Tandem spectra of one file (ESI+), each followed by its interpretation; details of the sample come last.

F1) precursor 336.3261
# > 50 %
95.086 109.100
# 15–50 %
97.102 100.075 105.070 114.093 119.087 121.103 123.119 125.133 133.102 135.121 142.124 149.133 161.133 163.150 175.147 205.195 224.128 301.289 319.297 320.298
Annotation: Ion formula C22H42NO+; adduct and structure open. This scan alone may not settle the call. Retention time: 8.0 min.

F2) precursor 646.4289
# > 50 %
646.427 [C35H61NNaO8+ precursor]
# 15–50 %
234.149 [C14H20NO2+] 280.154 [C15H22NO4+] 474.282 [C25H41NNaO6+] 586.406 [C33H57NNaO6+ (C2H4O2 lost)]
# 4–15 %
216.139 [C14H18NO+] 244.133 [C15H18NO2+] 262.144 [C15H20NO3+] 281.158 298.164 [C15H24NO5+] 362.156 [C17H25NNaO6+] 414.260 [C23H37NNaO4+] 475.285 526.388 534.300 535.309 [C27H46NNaO8+•] 587.412 644.416
# ≤ 4 %
207.137 [C13H19O2+] 263.148 305.175 [C18H25O4+] 588.415
Annotation: Ion formula probably C35H61NNaO8+. Estimated probability 0.69. Retention time: 8.3 min.

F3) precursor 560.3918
# > 50 %
560.392 [C31H55NNaO6+ precursor]
# 15–50 %
181.122 [C11H17O2+] 236.129 [C13H18NO3+] 448.268 [C23H39NNaO6+] 521.359
# 4–15 %
177.090 197.080 [C10H13O4+] 199.097 [C10H15O4+] 208.133 [C12H18NO2+] 276.122 336.143 [C15H23NNaO6+] 388.251 446.253 [C23H37NNaO6+] 449.271 500.371 [C29H51NNaO4+ (C2H4O2 lost)] 501.372 522.364 558.377
# ≤ 4 %
151.076 [C9H11O2+] 237.137 450.270 451.229
Annotation: C31H55NNaO6+; most likely C31H55NO6 as [M+Na]+. No structure assigned. This scan alone may not settle the call. Estimated probability 0.77. Retention time: 8.3 min.

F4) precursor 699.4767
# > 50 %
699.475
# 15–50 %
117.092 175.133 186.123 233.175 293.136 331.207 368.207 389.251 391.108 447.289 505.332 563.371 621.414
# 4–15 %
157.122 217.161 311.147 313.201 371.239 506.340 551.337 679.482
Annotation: Fragments with one fitting formula: 157.122 C9H17O2+. Retention time: 8.2 min.

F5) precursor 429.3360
# > 50 %
173.095 175.111 [C12H15O+] 187.111 [C13H15O+] 191.107 [C12H15O2+] 393.312 429.333 [C28H45O3+ precursor]
# 15–50 %
107.086 [C8H11+] 109.101 [C8H13+] 121.102 133.103 145.101 [C11H13+] 147.116 [C11H15+] 149.133 [C11H17+] 159.118 161.097 [C11H13O+] 161.131 163.147 187.148 [C14H19+] 189.127 [C13H17O+] 215.144 269.190 [C19H25O+] 411.328
Annotation: C28H45O3+; most likely C28H44O3 as [M+H]+. No structure assigned. Estimated probability 0.77. Retention time: 8.1 min.
Structure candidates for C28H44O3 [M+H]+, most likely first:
- Ergosterol peroxide, CC(C)C(C)C=CC(C)C1CCC2C1(C)CCC1C23C=CC2(CC(O)CCC12C)OO3 (31%)
- CC(C)CC=CC(C)C1CCC2C1(C)CCC1C23C=CC2(CC(C)(O)CCC12C)OO3 (9%)
- CC(C)C(C)C=CC(C)C1CCC2(C)C1CCC1C3(C)CCC(O)CC34C=CC12OO4 (4%)
- none of these (56%)

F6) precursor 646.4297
# > 50 %
646.429 [C35H61NNaO8+ precursor]
# 15–50 %
234.148 [C14H20NO2+] 280.154 [C15H22NO4+] 474.280 [C25H41NNaO6+] 534.302 [C27H45NNaO8+] 586.410
# 4–15 %
207.138 [C13H19O2+] 216.099 [C11H15NNaO2+] 262.144 [C15H20NO3+] 281.160 362.157 [C17H25NNaO6+] 475.289 [C25H42NNaO6+•] 587.412
# ≤ 4 %
121.099 208.142 216.141 235.151 241.108 [C12H17O5+] 302.136 [C15H21NNaO4+] 391.208 [C20H32NaO6+] 414.262 [C23H37NNaO4+] 535.308
Annotation: Ion formula probably C35H61NNaO8+. This scan alone may not settle the call. Estimated probability 0.66. Retention time: 8.3 min.

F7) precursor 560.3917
# > 50 %
446.252 [C23H37NNaO6+] 558.377 560.392 [C31H55NNaO6+ precursor]
# 15–50 %
181.085 181.121 199.098 [C13H13NO+•] 236.130 334.126 [C15H21NNaO6+] 447.256 448.267 [C23H39NNaO6+]
# 4–15 %
153.091 [C9H13O2+] 177.087 189.125 [C11H18NaO+] 193.121 [C10H18NaO2+] 197.082 208.133 [C12H18NO2+] 216.103 234.107 336.137 449.272 500.371 [C29H51NNaO4+ (C2H4O2 lost)] 521.359
Annotation: C31H55NNaO6+; most likely C31H55NO6 as [M+Na]+. No structure assigned. This scan alone may not settle the call. Estimated probability 0.78. Retention time: 8.3 min.

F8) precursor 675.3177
# > 50 %
247.132 [C15H19O3+] 265.142 311.148 [C16H23O6+] 617.401 675.318 [C40H43N4O6+ precursor]
# 15–50 %
219.138 [C14H19O2+] 229.118 [C10H17N2O4+] 266.148 275.128 293.139 456.296 505.278 [C29H37N4O4+] 568.422 615.294 [C38H39N4O4+ (C2H4O2 lost)] 616.300 618.399 673.469
# 4–15 %
257.114 [C11H17N2O5+] 312.154 445.260 558.379 592.253 [C36H36N2O6+•]
Annotation: Ion formula probably C40H43N4O6+. This scan alone may not settle the call. Estimated probability 0.70. Retention time: 8.2 min.

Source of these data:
Organism or sample type: Atta texana
Acquired on: maXis
This injection: method: C18 reversed phase LC, maXis Q-TOF, ESI positive; extract: dichloromethane-methanol (2:1); material: fungus garden; setting: fungus garden layer C
Study: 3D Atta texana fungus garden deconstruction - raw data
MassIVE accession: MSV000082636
